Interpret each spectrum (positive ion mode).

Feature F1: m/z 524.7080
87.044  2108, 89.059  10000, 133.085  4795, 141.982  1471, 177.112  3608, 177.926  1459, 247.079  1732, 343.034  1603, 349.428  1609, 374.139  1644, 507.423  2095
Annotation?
No formula scored well. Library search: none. The spectrum may be mixed. Observed at 330 s. CE 35.

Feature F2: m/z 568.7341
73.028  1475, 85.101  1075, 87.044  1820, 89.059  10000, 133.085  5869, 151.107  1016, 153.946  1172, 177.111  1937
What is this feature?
No formula scored well. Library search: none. The spectrum may be mixed. Observed at 330 s. CE 35.

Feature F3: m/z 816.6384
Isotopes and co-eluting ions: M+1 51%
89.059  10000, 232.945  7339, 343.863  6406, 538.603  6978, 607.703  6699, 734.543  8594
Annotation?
Ion formula probably C42H90NO13+. A better scan would help confirm this. Much of the strong signal is not assigned to this ion. Observed at 330 s. CE 35.

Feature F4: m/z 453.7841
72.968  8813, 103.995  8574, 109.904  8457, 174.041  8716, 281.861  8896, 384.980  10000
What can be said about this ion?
Likely inorganic or metal-containing ion. Confidence 0.65. The spectrum may be mixed. Observed at 330 s. CE 35.

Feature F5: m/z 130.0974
57.070  2233 "C4H9+ loss of CH3N3O", 60.055  527, 70.065  7432 "C4H8N+ loss of CH4N2O", 71.049  736 "C4H7O+ loss of CH5N3", 74.096  1090 "C4H12N+ loss of CN2O", 88.112  10000, 112.087  587 "C5H10N3+ loss of H2O", 130.097  582 "C5H12N3O+ precursor"
Annotation?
Composition C5H12N3O+; not identified further. A better scan would help confirm this. Confidence 0.95. The spectrum may be mixed. Observed at 331 s. CE 35.
Structure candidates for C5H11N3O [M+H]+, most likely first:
4-guanidinobutanal, N=C(N)NCCCC=O (16%)
2-hydroxypyrrolidine-1-carboximidamide, N=C(N)N1CCCC1O (12%)
other (72%)

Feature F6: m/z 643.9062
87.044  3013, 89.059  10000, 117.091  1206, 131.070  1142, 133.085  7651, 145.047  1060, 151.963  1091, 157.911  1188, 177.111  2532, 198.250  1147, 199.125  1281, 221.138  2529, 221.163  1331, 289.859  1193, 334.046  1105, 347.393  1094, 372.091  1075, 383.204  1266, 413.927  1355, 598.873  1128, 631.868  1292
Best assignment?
No formula scored well. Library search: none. The spectrum may be mixed. Observed at 332 s. CE 35.

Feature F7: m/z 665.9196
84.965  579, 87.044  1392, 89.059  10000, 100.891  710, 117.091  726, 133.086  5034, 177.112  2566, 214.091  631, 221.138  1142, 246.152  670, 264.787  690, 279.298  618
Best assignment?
No formula scored well. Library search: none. The spectrum may be mixed. Observed at 332 s. CE 35.

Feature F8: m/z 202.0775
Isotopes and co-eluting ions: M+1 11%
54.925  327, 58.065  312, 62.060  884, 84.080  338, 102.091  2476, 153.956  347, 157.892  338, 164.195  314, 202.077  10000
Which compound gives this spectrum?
No formula scored well. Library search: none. Observed at 332 s. CE 35.

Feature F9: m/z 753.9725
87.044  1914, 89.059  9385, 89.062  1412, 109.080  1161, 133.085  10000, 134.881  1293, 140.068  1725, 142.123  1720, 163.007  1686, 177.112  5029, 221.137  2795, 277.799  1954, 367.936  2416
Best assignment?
No formula scored well. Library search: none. The spectrum may be mixed. Observed at 333 s. CE 35.

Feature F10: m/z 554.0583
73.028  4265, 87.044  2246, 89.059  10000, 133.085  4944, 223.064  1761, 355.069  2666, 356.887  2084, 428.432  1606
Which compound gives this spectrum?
No formula scored well. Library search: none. The spectrum may be mixed. Observed at 333 s. CE 35.

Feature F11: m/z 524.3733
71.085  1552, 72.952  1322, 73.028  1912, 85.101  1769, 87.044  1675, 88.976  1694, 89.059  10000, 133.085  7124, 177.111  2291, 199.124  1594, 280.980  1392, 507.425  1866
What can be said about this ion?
No formula scored well. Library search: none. The spectrum may be mixed. Observed at 333 s. CE 35.

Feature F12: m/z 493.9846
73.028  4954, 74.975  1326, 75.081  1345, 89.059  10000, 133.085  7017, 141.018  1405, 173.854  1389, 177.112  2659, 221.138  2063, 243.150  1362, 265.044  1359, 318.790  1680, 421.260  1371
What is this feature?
No formula scored well. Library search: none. The spectrum may be mixed. Observed at 333 s. CE 35.

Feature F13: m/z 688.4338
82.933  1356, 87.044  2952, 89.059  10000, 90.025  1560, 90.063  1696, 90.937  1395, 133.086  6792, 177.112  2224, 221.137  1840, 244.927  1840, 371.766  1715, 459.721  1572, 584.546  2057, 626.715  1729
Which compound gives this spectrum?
No formula scored well. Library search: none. The spectrum may be mixed. Observed at 334 s. CE 35.

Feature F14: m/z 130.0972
57.070  1168 "C4H9+ loss of CH3N3O", 60.055  451, 70.065  10000 "C4H8N+ loss of CH4N2O", 71.049  1019 "C4H7O+ loss of CH5N3", 74.096  519 "C4H12N+ loss of CN2O", 88.112  4941, 112.087  486 "C5H10N3+ loss of H2O", 130.097  480 "C5H12N3O+ precursor"
Best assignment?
Ion C5H12N3O+, likely [M+H]+ of C5H11N3O; structure open. Confidence 0.85. The spectrum may be mixed. Observed at 334 s. CE 35.
Structure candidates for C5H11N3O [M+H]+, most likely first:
4-guanidinobutanal, N=C(N)NCCCC=O (30%)
2-hydroxypyrrolidine-1-carboximidamide, N=C(N)N1CCCC1O (15%)
other (55%)

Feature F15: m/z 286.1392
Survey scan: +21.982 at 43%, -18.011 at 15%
70.065  10000 "C4H8N+", 83.043  427, 116.135  517, 132.110  433, 177.087  404 "C6H13N2O4+ loss of C6H7NO", 187.107  4817 "C8H15N2O3+ loss of C4H5NO2"
Annotation?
Ion formula probably C12H20N3O5+. Confidence 0.86. Observed at 334 s. CE 35.
Structure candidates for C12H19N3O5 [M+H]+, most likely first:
Glycyl-prolyl-hydroxyproline, NCC(=O)N1CCCC1C(=O)N1CC(O)CC1C(=O)O (15%)
CC(NC(=O)C1CCCN1C(=O)C(C)NC=O)C(=O)O (in silico) (7%)
COC(=O)CNC(=O)C1CCCN1C(=O)CNC(C)=O (in silico) (4%)
CC(=O)NC(C)C(=O)N1CCCC1C(=O)NCC(=O)O (in silico) (3%)
other (71%)

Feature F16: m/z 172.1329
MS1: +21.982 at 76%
58.065  1635 "C3H8N+ loss of C6H10O2", 70.065  725 "C4H8N+ loss of C5H10O2", 172.133  10000 "C9H18NO2+ precursor"
Which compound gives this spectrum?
Composition C9H18NO2+; not identified further. A better scan would help confirm this. Confidence 0.98. Observed at 335 s. CE 35.
Structure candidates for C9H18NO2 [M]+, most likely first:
(1,1-dimethylpiperidin-1-ium-4-yl) acetate, CC(=O)OC1CC[N+](C)(C)CC1 (12%)
other (88%)

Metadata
Sample origin: Homo sapiens
Instrument: Obitrap ID-X Tribrid
Study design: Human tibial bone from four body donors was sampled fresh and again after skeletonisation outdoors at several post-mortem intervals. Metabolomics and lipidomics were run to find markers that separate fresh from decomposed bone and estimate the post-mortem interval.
Material: tibial bone
Method: HILIC, positive ESI, metabolomics
Clinical group: deceased body donor
Time: 219 days post-mortem
Decomposition stage: Skeletonised
Data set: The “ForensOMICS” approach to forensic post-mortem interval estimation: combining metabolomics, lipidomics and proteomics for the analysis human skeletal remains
